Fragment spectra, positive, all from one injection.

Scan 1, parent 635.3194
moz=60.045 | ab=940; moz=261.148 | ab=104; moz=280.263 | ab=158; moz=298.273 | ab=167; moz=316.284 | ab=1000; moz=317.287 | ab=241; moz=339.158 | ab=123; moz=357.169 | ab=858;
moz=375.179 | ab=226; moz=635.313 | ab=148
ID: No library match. Formula candidates: C29H51N2O11S+ (score 0.11, explains 97%). Fragments with one fitting formula: 60.045 C2H6NO+. RT = 335 s

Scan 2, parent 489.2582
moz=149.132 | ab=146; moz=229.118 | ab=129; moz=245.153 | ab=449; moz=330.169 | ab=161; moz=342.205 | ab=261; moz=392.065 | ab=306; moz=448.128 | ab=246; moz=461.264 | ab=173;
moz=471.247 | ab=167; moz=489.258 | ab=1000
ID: Best ion formula, uncertain: C26H37N2O7+. RT = 343 s.
Assigned peaks: 489.258 precursor | 471.247 C26H35N2O6+ loss of H2O | 461.264 C25H37N2O6+ loss of CO | 342.205 C21H28NO3+ | 330.169 C19H24NO4+ | 245.153 C16H21O2+ | 229.118 C10H17N2O4+ | 149.132 C11H17+

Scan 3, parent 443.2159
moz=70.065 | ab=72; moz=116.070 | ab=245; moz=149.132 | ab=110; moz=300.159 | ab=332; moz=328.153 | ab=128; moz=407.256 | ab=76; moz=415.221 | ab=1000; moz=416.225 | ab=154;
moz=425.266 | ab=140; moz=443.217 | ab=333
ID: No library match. Formula candidates: C24H31N2O6+ (score 0.09, explains 81%). Neutral losses: CO to 415.221. Fragments with one fitting formula: 149.132 C11H17+, 116.070 C5H10NO2+, 70.065 C4H8N+. RT = 329 s

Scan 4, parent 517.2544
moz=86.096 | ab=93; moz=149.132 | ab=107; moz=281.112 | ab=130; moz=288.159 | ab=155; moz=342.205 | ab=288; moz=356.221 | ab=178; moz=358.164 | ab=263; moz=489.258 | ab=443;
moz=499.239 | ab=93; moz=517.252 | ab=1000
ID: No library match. Formula candidates: C27H37N2O8+ (score 0.28, explains 91%). Fragments with one fitting formula: 149.132 C11H17+, 86.096 C5H12N+. RT = 340 s

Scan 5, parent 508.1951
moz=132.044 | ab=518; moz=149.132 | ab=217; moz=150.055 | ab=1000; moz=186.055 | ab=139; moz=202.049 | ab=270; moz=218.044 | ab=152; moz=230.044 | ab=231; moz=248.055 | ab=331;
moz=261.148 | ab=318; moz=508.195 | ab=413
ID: Best ion formula, uncertain: C28H30NO8+. RT = 321 s.
Assigned peaks: 508.195 precursor | 261.148 C16H21O3+ | 248.055 C12H10NO5+ | 230.044 C12H8NO4+ | 218.044 C11H8NO4+ | 202.049 C11H8NO3+ | 186.055 C11H8NO2+ | 150.055 C8H8NO2+ | 149.132 C11H17+ | 132.044 C8H6NO+
Possible structures for C28H29NO8 [M+H]+ (probability): Hygrocin B, CCC1C=CC(O)C(C)OC(=O)C2(C)C=CC(O)=NC3=C2C(=O)c2c(cc(C)c(O)c2C(=O)CC1)C3=O 0.14 | other 0.86

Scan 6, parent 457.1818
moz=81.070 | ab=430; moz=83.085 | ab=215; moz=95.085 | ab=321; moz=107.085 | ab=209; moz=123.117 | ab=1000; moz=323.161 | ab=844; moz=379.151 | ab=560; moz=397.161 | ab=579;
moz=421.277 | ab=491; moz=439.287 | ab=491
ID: Best ion formula, uncertain: C23H30NaO8+. RT = 315 s.
Assigned peaks: 397.161 C21H26NaO6+ loss of C2H4O2 | 379.151 C21H24NaO5+ loss of C2H6O3 | 323.161 C19H24NaO3+ | 123.117 C9H15+ | 107.085 C8H11+ | 95.085 C7H11+ | 83.085 C6H11+ | 81.070 C6H9+

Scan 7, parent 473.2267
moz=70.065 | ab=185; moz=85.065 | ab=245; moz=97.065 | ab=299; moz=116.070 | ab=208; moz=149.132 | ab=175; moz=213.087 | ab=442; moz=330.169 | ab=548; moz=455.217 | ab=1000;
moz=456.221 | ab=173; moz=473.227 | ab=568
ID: Best ion formula, uncertain: C25H33N2O7+. RT = 317 s.
Assigned peaks: 473.227 precursor | 455.217 C25H31N2O6+ loss of H2O | 330.169 C19H24NO4+ | 213.087 C9H13N2O4+ | 149.132 C11H17+ | 116.070 C5H10NO2+ | 97.065 C6H9O+ | 85.065 C5H9O+ | 70.065 C4H8N+

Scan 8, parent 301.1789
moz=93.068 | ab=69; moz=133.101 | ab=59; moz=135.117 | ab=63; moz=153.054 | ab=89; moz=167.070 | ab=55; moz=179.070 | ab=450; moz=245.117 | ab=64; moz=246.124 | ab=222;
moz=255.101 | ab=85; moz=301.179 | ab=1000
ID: Likely formula C19H24O3 ([M+H]+, ion C19H25O3+). RT = 329 s.
Assigned peaks: 301.179 precursor | 246.124 C15H18O3+• | 245.117 C15H17O3+ loss of C4H8 | 179.070 C10H11O3+ | 167.070 C9H11O3+ | 153.054 C8H9O3+ | 135.117 C10H15+

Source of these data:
Organism: Alternaria
Instrument: Q Exactive
Preparation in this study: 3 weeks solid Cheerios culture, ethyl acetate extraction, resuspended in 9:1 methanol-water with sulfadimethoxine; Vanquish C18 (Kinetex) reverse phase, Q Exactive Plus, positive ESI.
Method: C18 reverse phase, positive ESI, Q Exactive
Time: 3 weeks
Extract: ethyl acetate
Material: fungal culture extract
Data set: Chemical and Genetic Fungal Diversity
Tags: LCMS, ALTERNARIA
